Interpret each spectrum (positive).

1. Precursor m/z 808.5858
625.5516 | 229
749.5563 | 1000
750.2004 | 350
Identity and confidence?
Tentative composition C44H84NNaO8P+. A better scan would help confirm this. Much of the strong signal is not assigned to this ion. RT 20.9 min.

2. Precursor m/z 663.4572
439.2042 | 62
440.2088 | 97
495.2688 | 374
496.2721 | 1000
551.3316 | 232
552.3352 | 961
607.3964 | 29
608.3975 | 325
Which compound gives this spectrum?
[M+H]+ of C42H63O4P, probably Tris(2,4-di-tert-butylphenyl)phosphate, CC(C)(C)c1ccc(OP(=O)(Oc2ccc(C(C)(C)C)cc2C(C)(C)C)Oc2ccc(C(C)(C)C)cc2C(C)(C)C)c(C(C)(C)C)c1. RT 21.5 min.

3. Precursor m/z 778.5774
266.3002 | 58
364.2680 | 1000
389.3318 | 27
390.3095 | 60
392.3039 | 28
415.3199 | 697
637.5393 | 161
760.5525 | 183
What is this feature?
Composition C45H81NO7P+; not identified further. A better scan would help confirm this. RT 21.9 min.

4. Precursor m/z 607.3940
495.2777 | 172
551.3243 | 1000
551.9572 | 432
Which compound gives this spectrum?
Tentative composition C38H56O4P+. A better scan would help confirm this. RT 21.4 min.

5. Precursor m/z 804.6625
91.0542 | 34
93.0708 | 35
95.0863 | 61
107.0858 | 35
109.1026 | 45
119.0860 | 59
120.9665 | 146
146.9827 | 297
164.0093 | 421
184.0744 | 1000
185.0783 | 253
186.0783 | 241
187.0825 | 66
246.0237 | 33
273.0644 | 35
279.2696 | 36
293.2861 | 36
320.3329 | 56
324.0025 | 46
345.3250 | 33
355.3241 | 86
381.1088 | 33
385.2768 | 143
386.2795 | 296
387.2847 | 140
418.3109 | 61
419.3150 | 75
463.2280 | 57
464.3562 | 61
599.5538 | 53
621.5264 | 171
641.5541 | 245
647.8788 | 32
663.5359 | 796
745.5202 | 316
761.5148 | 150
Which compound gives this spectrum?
Small ions: 119.0860 C9H11+, 95.0863 C7H11+. RT 21.7 min.

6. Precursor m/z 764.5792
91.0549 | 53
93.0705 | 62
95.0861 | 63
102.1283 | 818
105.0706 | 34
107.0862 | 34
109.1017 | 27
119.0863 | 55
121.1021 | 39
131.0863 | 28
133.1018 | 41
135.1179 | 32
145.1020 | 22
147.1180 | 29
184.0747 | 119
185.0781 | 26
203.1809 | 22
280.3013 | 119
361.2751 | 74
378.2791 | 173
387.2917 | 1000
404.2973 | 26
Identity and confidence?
Small ions: 119.0863 C9H11+, 102.1283 C6H16N+, 95.0861 C7H11+, 93.0705 C7H9+, 91.0549 C7H7+. RT 21.4 min.

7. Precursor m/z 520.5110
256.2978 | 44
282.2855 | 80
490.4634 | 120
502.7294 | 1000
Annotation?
Composition C34H66NO2+; not identified further. A better scan would help confirm this. Much of the strong signal is not assigned to this ion. RT 21.0 min.

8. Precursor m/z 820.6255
184.0166 | 928 (C7H7NO3P+)
508.4033 | 32
552.3541 | 122
679.5724 | 1000 (C45H75O4+)
760.5495 | 56
761.5712 | 26
What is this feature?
Likely the lipid PC O-40:6 (C48H86NO7P, [M+H]+). A better scan would help confirm this. Confidence 0.76. RT 21.8 min.

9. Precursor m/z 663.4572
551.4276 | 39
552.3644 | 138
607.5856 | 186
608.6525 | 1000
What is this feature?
Composition C42H64O4P+; not identified further. A better scan would help confirm this. Much of the strong signal is not assigned to this ion. RT 21.4 min.

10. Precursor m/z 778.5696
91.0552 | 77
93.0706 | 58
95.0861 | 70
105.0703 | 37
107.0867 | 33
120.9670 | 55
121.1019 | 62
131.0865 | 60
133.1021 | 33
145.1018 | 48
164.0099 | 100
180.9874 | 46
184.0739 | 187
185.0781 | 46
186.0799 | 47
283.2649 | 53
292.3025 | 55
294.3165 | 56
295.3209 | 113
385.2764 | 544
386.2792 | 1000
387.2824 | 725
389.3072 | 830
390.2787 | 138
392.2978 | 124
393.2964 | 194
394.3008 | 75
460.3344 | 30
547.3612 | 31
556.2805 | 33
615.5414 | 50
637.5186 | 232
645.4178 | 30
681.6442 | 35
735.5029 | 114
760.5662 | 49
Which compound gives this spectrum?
Tentative composition C45H79NO7P+. The selected precursor is its M+2 isotope peak. Confidence 0.74. RT 21.7 min.

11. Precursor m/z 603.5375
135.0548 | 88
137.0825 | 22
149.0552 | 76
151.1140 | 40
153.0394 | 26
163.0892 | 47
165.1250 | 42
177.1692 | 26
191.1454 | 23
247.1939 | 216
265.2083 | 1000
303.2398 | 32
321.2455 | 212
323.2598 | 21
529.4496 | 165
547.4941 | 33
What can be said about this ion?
Tentative composition C39H71O4+. A better scan would help confirm this. Much of the strong signal is not assigned to this ion. RT 21.2 min.

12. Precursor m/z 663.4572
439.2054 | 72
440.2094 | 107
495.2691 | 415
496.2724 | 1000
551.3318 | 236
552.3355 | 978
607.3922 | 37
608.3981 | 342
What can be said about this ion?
[M+H]+ of C42H63O4P, probably Tris(2,4-di-tert-butylphenyl)phosphate, CC(C)(C)c1ccc(OP(=O)(Oc2ccc(C(C)(C)C)cc2C(C)(C)C)Oc2ccc(C(C)(C)C)cc2C(C)(C)C)c(C(C)(C)C)c1. RT 21.4 min.

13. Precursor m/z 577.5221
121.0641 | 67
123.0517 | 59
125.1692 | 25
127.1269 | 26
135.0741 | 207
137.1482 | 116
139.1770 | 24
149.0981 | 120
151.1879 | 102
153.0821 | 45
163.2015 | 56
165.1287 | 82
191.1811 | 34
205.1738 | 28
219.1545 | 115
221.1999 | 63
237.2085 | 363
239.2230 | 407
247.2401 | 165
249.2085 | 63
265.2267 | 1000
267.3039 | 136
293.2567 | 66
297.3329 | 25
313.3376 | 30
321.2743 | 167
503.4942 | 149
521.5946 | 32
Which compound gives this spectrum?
Composition C37H69O4+; not identified further. A better scan would help confirm this. Much of the strong signal is not assigned to this ion. RT 21.2 min.

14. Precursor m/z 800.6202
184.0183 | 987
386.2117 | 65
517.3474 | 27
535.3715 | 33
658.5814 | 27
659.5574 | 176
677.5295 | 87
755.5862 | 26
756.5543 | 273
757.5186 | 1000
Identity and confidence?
Composition C45H87NO8P+; not identified further. A better scan would help confirm this. Much of the strong signal is not assigned to this ion. RT 21.8 min.

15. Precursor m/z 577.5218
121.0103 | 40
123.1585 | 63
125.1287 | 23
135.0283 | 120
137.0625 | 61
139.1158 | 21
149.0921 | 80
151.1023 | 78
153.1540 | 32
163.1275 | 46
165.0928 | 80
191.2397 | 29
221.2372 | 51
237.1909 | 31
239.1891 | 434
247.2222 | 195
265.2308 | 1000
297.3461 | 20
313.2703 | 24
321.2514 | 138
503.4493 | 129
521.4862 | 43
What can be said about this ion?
Composition C37H69O4+; not identified further. A better scan would help confirm this. Much of the strong signal is not assigned to this ion. RT 21.0 min.

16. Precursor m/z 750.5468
184.0369 | 253
185.0606 | 81 (C12H9O2+)
186.0512 | 30
359.2879 | 259
364.3062 | 29
392.3221 | 1000
626.5895 | 25
732.5378 | 131 (C43H75NO6P+ loss of H2O)
Which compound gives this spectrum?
Tentative composition C43H77NO7P+. A better scan would help confirm this. Confidence 0.81. RT 21.0 min.

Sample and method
Source: Homo sapiens
Acquired on: LTQ Orbitrap Velos
Preparation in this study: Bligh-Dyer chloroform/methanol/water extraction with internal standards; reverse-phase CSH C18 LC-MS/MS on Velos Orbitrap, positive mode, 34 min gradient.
Treatment: viral protein E plasmid
Time: 48 h
Material: cells
Strain: HEK293T
Data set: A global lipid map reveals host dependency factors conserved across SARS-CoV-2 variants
